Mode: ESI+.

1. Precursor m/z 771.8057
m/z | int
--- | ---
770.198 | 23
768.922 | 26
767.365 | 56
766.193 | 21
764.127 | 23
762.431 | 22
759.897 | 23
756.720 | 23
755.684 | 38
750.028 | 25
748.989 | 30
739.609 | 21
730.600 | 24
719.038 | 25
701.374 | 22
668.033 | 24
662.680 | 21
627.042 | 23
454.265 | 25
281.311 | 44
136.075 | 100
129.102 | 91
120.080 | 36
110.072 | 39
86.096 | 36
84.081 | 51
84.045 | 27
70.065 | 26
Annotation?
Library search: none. Formula: undetermined. By mass alone: 86.096 C5H12N+, 84.081 C5H10N+, 84.045 C4H6NO+, 70.065 C4H8N+. Commonly read as 86.096 (leucine or isoleucine immonium), 84.081 (lysine or pipecolate immonium), 84.045 (glutamate or glutamine fragment), though other structures fit. The spectrum may be mixed. RT = 7.8 min CE 15.

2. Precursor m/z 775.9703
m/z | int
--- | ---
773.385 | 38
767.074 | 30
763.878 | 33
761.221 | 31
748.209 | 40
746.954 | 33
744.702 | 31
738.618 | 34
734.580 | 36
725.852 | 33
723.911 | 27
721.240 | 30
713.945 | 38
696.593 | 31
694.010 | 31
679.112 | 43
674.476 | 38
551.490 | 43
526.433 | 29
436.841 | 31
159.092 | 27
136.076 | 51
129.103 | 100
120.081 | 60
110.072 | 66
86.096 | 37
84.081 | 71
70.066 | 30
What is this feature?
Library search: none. Formula: undetermined. By mass alone: 86.096 C5H12N+, 84.081 C5H10N+, 70.066 C4H8N+. Commonly read as 86.096 (leucine or isoleucine immonium), 84.081 (lysine or pipecolate immonium), 70.066 (proline immonium), though other structures fit. The spectrum may be mixed. RT = 7.8 min CE 15.

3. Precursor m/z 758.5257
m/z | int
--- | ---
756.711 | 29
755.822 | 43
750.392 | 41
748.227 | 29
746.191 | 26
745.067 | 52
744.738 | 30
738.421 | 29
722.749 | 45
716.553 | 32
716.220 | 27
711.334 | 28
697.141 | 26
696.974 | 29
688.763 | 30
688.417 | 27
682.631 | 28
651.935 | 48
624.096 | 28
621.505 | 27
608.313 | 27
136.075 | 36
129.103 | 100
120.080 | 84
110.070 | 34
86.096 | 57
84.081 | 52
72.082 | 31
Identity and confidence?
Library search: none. Formula: undetermined. By mass alone: 86.096 C5H12N+, 84.081 C5H10N+, 72.082 C4H10N+. Commonly read as 86.096 (leucine or isoleucine immonium), 84.081 (lysine or pipecolate immonium), though other structures fit. The spectrum may be mixed. RT = 7.9 min CE 15.

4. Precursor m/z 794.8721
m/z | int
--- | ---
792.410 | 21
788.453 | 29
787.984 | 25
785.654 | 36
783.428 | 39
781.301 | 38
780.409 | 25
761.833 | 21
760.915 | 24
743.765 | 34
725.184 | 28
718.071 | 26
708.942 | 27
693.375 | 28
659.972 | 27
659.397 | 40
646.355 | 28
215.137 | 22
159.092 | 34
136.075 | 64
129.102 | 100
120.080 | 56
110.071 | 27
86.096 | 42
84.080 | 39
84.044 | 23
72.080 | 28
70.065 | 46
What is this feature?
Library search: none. Formula: undetermined. By mass alone: 86.096 C5H12N+, 84.080 C5H10N+, 72.080 C4H10N+, 70.065 C4H8N+. Commonly read as 86.096 (leucine or isoleucine immonium), 84.080 (lysine or pipecolate immonium), 70.065 (proline immonium), though other structures fit. The spectrum may be mixed. RT = 8.0 min CE 15.

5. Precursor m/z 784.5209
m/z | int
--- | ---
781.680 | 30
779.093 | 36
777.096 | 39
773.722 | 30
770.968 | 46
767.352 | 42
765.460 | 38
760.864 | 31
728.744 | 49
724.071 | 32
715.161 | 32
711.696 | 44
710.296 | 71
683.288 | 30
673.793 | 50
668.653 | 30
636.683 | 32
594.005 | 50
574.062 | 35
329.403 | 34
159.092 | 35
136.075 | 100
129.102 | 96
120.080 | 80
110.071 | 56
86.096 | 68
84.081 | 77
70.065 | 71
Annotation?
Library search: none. Formula: undetermined. By mass alone: 86.096 C5H12N+, 84.081 C5H10N+, 70.065 C4H8N+. Commonly read as 86.096 (leucine or isoleucine immonium), 84.081 (lysine or pipecolate immonium), 70.065 (proline immonium), though other structures fit. The spectrum may be mixed. RT = 8.0 min CE 15.

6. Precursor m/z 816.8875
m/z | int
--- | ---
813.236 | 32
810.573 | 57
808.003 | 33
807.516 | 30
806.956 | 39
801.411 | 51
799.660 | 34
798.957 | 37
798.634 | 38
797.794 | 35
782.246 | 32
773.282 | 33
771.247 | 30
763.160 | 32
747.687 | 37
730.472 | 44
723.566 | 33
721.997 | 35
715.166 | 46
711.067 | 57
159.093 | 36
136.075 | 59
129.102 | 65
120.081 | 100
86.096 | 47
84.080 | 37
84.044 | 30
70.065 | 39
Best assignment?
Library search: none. Formula: undetermined. By mass alone: 86.096 C5H12N+, 84.080 C5H10N+, 70.065 C4H8N+. Commonly read as 86.096 (leucine or isoleucine immonium), 84.080 (lysine or pipecolate immonium), 70.065 (proline immonium), though other structures fit. The spectrum may be mixed. RT = 8.0 min CE 15.

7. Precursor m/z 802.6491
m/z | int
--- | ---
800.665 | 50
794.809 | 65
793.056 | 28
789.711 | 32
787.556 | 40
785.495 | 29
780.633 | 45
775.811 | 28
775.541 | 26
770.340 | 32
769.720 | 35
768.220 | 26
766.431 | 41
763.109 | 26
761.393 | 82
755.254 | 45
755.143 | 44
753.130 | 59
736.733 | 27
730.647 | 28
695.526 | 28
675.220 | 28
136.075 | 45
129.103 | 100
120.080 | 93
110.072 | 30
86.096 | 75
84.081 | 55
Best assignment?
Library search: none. Formula: undetermined. By mass alone: 86.096 C5H12N+, 84.081 C5H10N+. Commonly read as 86.096 (leucine or isoleucine immonium), 84.081 (lysine or pipecolate immonium), though other structures fit. The spectrum may be mixed. RT = 8.0 min CE 15.

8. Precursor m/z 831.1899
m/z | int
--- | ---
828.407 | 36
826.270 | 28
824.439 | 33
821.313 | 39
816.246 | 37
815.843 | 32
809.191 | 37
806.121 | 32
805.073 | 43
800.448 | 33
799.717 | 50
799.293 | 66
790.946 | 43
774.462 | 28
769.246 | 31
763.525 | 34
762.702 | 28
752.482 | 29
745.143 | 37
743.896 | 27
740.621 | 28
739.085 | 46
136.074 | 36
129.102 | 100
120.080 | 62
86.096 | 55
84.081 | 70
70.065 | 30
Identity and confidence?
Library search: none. Formula: undetermined. By mass alone: 86.096 C5H12N+, 84.081 C5H10N+, 70.065 C4H8N+. Commonly read as 86.096 (leucine or isoleucine immonium), 84.081 (lysine or pipecolate immonium), 70.065 (proline immonium), though other structures fit. The spectrum may be mixed. RT = 8.0 min CE 15.

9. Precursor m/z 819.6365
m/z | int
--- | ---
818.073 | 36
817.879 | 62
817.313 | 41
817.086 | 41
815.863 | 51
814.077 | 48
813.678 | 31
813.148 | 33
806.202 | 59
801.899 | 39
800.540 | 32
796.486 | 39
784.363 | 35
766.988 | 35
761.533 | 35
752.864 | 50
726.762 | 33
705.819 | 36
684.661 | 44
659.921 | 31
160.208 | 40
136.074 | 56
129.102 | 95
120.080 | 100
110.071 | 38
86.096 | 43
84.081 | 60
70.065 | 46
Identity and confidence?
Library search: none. Formula: undetermined. By mass alone: 86.096 C5H12N+, 84.081 C5H10N+, 70.065 C4H8N+. Commonly read as 86.096 (leucine or isoleucine immonium), 84.081 (lysine or pipecolate immonium), 70.065 (proline immonium), though other structures fit. The spectrum may be mixed. RT = 8.1 min CE 15.

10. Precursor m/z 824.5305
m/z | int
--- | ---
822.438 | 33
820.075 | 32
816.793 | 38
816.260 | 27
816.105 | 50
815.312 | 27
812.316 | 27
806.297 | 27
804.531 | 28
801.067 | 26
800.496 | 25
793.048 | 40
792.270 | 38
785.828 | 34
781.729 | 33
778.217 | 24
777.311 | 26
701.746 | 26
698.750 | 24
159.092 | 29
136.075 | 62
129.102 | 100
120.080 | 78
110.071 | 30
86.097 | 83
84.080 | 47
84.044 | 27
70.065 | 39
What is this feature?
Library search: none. Formula: undetermined. By mass alone: 86.097 C5H12N+, 84.080 C5H10N+, 70.065 C4H8N+. Commonly read as 86.097 (leucine or isoleucine immonium), 84.080 (lysine or pipecolate immonium), 70.065 (proline immonium), though other structures fit. The spectrum may be mixed. RT = 8.1 min CE 15.

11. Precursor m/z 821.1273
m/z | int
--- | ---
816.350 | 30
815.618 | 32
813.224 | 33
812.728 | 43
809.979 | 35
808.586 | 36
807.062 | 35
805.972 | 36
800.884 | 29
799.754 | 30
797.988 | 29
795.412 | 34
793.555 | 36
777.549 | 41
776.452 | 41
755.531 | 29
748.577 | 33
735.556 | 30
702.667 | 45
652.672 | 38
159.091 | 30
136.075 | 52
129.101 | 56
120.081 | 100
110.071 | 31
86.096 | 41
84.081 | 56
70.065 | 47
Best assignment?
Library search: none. Formula: undetermined. By mass alone: 86.096 C5H12N+, 84.081 C5H10N+, 70.065 C4H8N+. Commonly read as 86.096 (leucine or isoleucine immonium), 84.081 (lysine or pipecolate immonium), 70.065 (proline immonium), though other structures fit. The spectrum may be mixed. RT = 8.2 min CE 15.

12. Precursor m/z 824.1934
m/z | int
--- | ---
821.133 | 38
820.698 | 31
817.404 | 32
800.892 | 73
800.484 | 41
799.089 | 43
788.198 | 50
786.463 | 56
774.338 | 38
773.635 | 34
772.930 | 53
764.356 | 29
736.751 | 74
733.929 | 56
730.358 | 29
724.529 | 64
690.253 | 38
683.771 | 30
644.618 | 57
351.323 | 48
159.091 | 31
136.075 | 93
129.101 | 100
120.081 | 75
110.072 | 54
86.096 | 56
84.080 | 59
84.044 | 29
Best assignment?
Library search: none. Formula: undetermined. By mass alone: 86.096 C5H12N+, 84.080 C5H10N+. Commonly read as 86.096 (leucine or isoleucine immonium), 84.080 (lysine or pipecolate immonium), though other structures fit. The spectrum may be mixed. RT = 8.4 min CE 15.

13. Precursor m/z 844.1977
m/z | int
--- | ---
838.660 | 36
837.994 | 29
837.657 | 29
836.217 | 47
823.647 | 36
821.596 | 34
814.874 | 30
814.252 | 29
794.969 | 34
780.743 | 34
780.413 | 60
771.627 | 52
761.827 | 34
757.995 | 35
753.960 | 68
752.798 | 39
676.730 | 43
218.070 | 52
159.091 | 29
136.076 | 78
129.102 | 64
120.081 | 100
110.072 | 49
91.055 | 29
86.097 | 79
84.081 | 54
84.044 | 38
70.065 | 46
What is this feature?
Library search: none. Formula: undetermined. By mass alone: 86.097 C5H12N+, 84.081 C5H10N+, 70.065 C4H8N+. Commonly read as 86.097 (leucine or isoleucine immonium), 84.081 (lysine or pipecolate immonium), 70.065 (proline immonium), though other structures fit. The spectrum may be mixed. RT = 8.4 min CE 15.

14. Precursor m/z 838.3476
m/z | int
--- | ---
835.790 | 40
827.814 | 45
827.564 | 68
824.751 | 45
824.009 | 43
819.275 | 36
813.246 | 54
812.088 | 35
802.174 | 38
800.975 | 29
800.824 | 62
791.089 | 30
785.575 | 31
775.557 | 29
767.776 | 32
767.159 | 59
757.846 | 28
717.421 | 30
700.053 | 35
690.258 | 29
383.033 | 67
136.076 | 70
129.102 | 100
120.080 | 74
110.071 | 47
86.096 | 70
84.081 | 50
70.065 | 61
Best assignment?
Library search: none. Formula: undetermined. By mass alone: 86.096 C5H12N+, 84.081 C5H10N+, 70.065 C4H8N+. Commonly read as 86.096 (leucine or isoleucine immonium), 84.081 (lysine or pipecolate immonium), 70.065 (proline immonium), though other structures fit. The spectrum may be mixed. RT = 8.6 min CE 15.

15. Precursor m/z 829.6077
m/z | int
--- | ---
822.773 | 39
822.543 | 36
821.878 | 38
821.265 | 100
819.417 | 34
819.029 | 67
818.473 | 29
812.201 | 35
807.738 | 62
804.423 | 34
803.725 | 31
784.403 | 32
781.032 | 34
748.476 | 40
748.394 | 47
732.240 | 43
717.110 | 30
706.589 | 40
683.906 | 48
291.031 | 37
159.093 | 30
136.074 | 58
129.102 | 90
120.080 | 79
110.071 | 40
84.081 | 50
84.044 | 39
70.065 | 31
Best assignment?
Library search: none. Formula: undetermined. By mass alone: 84.081 C5H10N+, 70.065 C4H8N+. Commonly read as 84.081 (lysine or pipecolate immonium), 70.065 (proline immonium), though other structures fit. The spectrum may be mixed. RT = 8.7 min CE 15.

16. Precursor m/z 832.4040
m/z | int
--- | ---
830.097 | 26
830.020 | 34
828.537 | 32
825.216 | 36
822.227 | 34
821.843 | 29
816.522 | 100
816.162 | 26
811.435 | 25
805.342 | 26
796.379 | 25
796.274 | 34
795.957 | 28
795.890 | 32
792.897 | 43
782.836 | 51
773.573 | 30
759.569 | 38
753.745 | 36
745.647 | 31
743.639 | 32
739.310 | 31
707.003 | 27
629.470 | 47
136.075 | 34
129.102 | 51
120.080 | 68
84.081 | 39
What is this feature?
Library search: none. Formula: undetermined. By mass alone: 84.081 C5H10N+. Commonly read as 84.081 (lysine or pipecolate immonium), though other structures fit. The spectrum may be mixed. RT = 8.8 min CE 15.

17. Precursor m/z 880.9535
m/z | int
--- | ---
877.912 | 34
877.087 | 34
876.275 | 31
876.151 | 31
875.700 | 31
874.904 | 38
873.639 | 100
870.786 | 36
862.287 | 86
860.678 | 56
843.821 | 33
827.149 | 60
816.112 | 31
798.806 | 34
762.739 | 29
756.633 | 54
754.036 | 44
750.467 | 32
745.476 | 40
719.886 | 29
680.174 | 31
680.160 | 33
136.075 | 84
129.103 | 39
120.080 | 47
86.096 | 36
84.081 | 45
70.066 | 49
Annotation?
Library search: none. Formula: undetermined. By mass alone: 86.096 C5H12N+, 84.081 C5H10N+, 70.066 C4H8N+. Commonly read as 86.096 (leucine or isoleucine immonium), 84.081 (lysine or pipecolate immonium), 70.066 (proline immonium), though other structures fit. The spectrum may be mixed. RT = 8.8 min CE 15.

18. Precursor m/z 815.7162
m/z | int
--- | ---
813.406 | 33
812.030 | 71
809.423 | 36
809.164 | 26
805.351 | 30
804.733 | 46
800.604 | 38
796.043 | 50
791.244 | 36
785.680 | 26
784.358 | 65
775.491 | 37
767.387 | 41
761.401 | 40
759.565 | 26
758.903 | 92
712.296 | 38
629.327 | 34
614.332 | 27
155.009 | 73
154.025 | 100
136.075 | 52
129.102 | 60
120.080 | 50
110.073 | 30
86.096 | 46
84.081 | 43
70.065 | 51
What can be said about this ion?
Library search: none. Formula: undetermined. By mass alone: 86.096 C5H12N+, 84.081 C5H10N+, 70.065 C4H8N+. Commonly read as 86.096 (leucine or isoleucine immonium), 84.081 (lysine or pipecolate immonium), 70.065 (proline immonium), though other structures fit. The spectrum may be mixed. RT = 8.9 min CE 15.

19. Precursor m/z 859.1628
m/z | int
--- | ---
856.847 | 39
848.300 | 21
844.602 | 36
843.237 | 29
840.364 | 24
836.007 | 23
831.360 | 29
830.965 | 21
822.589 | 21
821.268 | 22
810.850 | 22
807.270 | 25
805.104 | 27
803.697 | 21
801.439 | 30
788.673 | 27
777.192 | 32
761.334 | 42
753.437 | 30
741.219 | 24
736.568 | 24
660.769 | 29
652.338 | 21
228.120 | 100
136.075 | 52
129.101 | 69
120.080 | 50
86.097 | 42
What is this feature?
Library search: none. Formula: undetermined. By mass alone: 86.097 C5H12N+. Commonly read as 86.097 (leucine or isoleucine immonium), though other structures fit. The spectrum may be mixed. RT = 8.9 min CE 15.

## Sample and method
Acquired on: Waters SYNAPT G2-S
